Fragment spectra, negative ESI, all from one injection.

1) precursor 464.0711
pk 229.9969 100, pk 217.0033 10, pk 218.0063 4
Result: Formula candidates: C13H22NO15S- (score 0.42, explains 84%).

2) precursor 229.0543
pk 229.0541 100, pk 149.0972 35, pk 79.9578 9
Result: Ion C10H13O4S-, likely [M-H]- of C10H14O4S; structure open. Class: Organic sulfuric acids and derivatives. Estimated probability 1.00.
Structure candidates for C10H14O4S [M-H]-, most likely first: thymol sulfate, Cc1ccc(C(C)C)c(OS(=O)(=O)O)c1 10%; (4-tert-butylphenyl) hydrogen sulfate, CC(C)(C)c1ccc(OS(=O)(=O)O)cc1 (in silico) 3%; something else 87%
Fragment ions: 149.0972: C10H13O- (SO3 lost); 229.0541: C10H13O4S- (precursor)

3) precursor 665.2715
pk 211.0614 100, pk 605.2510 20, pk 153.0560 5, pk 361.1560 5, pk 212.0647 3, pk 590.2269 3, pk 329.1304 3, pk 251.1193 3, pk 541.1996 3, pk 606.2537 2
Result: Tentative composition C35H41N2O11-. Estimated probability 0.69.
Fragment ions: 153.0560: C8H9O3-; 211.0614: C10H11O5-; 361.1560: C22H21N2O3-; 605.2510: C33H37N2O9- (C2H4O2 lost)

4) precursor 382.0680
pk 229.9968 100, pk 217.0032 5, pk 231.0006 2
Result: [M-H]- of C16H15F2N3O4S, probably Pantoprazole, COc1ccnc(CS(=O)c2nc3cc(OC(F)F)ccc3[nH]2)c1OC. Class: Benzimidazoles. Estimated probability 0.90.
Structure candidates for C16H15F2N3O4S [M-H]-, most likely first: Pantoprazole, COc1ccnc(CS(=O)c2nc3cc(OC(F)F)ccc3[nH]2)c1OC 90%; something else 10%
Fragment ions: 229.9968: C8H4F2N2O2S-•

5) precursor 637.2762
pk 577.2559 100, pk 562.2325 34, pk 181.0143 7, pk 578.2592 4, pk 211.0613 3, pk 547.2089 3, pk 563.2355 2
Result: [M+CH3COO]- of C32H38N2O8, probably Deserpidine, COC(=O)C1C2CC3c4[nH]c5ccccc5c4CCN3CC2CC(OC(=O)c2cc(OC)c(OC)c(OC)c2)C1OC. This ion alone may not settle the call. Estimated probability 0.84.
Fragment ions: 181.0143: C8H5O5-; 562.2325: C31H34N2O8-•; 577.2559: C32H37N2O8- (C2H4O2 lost)

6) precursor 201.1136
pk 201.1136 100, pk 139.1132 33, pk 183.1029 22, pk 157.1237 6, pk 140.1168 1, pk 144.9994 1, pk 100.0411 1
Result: [M-H]- of C10H18O4, probably Sebacic acid, O=C(O)CCCCCCCCC(=O)O. Class: Fatty Acyls. Estimated probability 0.81.
Structure candidates for C10H18O4 [M-H]-, most likely first: Sebacic acid, O=C(O)CCCCCCCCC(=O)O 81%; something else 19%
Fragment ions: 139.1132: C9H15O- (CH2O3 lost); 157.1237: C9H17O2- (CO2 lost); 183.1029: C10H15O3- (H2O lost); 201.1136: C10H17O4- (precursor)

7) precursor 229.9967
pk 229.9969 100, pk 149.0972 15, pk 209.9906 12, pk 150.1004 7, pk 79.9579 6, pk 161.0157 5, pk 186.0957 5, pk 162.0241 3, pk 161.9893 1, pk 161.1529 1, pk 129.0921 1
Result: Neutral losses: HF to 209.9906.

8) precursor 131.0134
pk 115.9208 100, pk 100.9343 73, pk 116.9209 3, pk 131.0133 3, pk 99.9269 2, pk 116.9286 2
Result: Reads as inorganic or metal-containing ion. Estimated probability 0.80.

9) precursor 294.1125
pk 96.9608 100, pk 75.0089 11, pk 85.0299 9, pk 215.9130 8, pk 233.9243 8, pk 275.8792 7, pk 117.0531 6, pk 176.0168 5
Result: Formula candidates: C10H20N3O5S- (score 0.60, explains 64%). If right, neutral C10H21N3O5S, [M-H]-. If C10H20N3O5S-: main product ions: 176.0168 C9H6NOS-, 96.9608 HO4S-, 85.0299 C4H5O2-, 75.0089 C2H3O3-.

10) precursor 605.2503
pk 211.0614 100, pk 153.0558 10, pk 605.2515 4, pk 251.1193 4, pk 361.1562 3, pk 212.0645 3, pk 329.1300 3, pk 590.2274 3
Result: Ion C33H37N2O9-, likely [M-H]- of C33H38N2O9; structure open. Estimated probability 0.76.
Structure candidates for C33H38N2O9 [M-H]-, most likely first: COC(=O)C1C2CC3c4[nH]c5ccccc5c4CCN3CC2CC(OC(=O)c2cc(OC)c(OC)c(OC)c2)C1OC(C)=O 14%; COC(=O)C1C2CC3c4[nH]c5cc(OC)ccc5c4CCN3CC2=CC(OC(=O)c2cc(OC)c(OC)c(OC)c2)C1OC 5%; something else 81%
Fragment ions: 153.0558: C8H9O3-; 211.0614: C10H11O5-; 605.2515: C33H37N2O9- (precursor)

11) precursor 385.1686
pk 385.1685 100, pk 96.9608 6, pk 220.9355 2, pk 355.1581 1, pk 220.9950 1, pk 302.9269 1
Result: Ion C19H29O6S-, likely [M-H]- of C19H30O6S; structure open. Estimated probability 0.78.
Structure candidates for C19H30O6S [M-H]-, most likely first: CC12CCC3C(CCC4C(O)C(OS(=O)(=O)O)CCC43C)C1CCC2=O 30%; CC12CCC(OS(=O)(=O)O)CC1=CCC1C2CCC2(C)C(O)C(O)CC12 7%; 11-beta-Hydroxyandrosterone-3-sulfate, CC12CC(O)C3C(CCC4CC(OS(=O)(=O)O)CCC43C)C1CCC2=O 6%; CC12CCC(O)CC1=CC(O)C1C2CCC2(C)C(OS(=O)(=O)O)CCC12 5%; something else 52%
Fragment ions: 96.9608: HO4S-; 355.1581: C18H27O5S- (CH2O lost); 385.1685: C19H29O6S- (precursor)

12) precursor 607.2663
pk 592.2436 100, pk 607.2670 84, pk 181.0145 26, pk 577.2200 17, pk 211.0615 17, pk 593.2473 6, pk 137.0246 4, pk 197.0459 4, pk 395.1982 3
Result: [M-H]- of C33H40N2O9, probably Reserpine, COC(=O)C1C2CC3c4[nH]c5cc(OC)ccc5c4CCN3CC2CC(OC(=O)c2cc(OC)c(OC)c(OC)c2)C1OC. Class: Yohimbine alkaloids. Estimated probability 0.84.
Structure candidates for C33H40N2O9 [M-H]-, most likely first: Reserpine, COC(=O)C1C2CC3c4[nH]c5cc(OC)ccc5c4CCN3CC2CC(OC(=O)c2cc(OC)c(OC)c(OC)c2)C1OC 84%; Methoserpidine, COC(=O)C1C2CC3c4[nH]c5ccc(OC)cc5c4CCN3CC2CC(OC(=O)c2cc(OC)c(OC)c(OC)c2)C1OC 6%; COC(=O)C1C2CN3CC(OC)c4c([nH]c5ccccc45)C3CC2CC(OC(=O)c2cc(OC)c(OC)c(OC)c2)C1OC 4%; something else 6%
Fragment ions: 181.0145: C8H5O5-; 211.0615: C10H11O5- (*OC(=O)c1cc(OC)c(OC)c(OC)c1); 577.2200: C31H33N2O9- (C2H6 lost); 592.2436: C32H36N2O9-•; 607.2670: C33H39N2O9- (precursor)

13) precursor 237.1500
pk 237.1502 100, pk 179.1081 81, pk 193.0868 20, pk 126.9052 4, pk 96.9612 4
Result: Ion C14H21O3-, likely [M-H]- of C14H22O3; structure open. Estimated probability 0.76.
Fragment ions: 179.1081: C11H15O2- (C3H6O lost); 193.0868: C11H13O3- (C3H8 lost); 237.1502: C14H21O3- (precursor)

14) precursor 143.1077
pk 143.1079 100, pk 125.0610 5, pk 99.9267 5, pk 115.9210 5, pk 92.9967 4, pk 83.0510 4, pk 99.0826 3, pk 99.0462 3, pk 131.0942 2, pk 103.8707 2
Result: Ion C8H15O2-, likely [M-H]- of C8H16O2; structure open.

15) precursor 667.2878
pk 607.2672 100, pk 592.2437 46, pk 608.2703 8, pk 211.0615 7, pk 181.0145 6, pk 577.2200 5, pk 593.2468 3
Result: Tentative composition C35H43N2O11-. Estimated probability 0.85.
Structure candidates for C33H40N2O9 [M+CH3COO]-, most likely first: Reserpine, COC(=O)C1C2CC3c4[nH]c5cc(OC)ccc5c4CCN3CC2CC(OC(=O)c2cc(OC)c(OC)c(OC)c2)C1OC 35%; something else 65%
Fragment ions: 181.0145: C8H5O5-; 211.0615: C10H11O5-; 577.2200: C31H33N2O9- (C4H10O2 lost); 592.2437: C32H36N2O9-•; 607.2672: C33H39N2O9- (C2H4O2 lost)
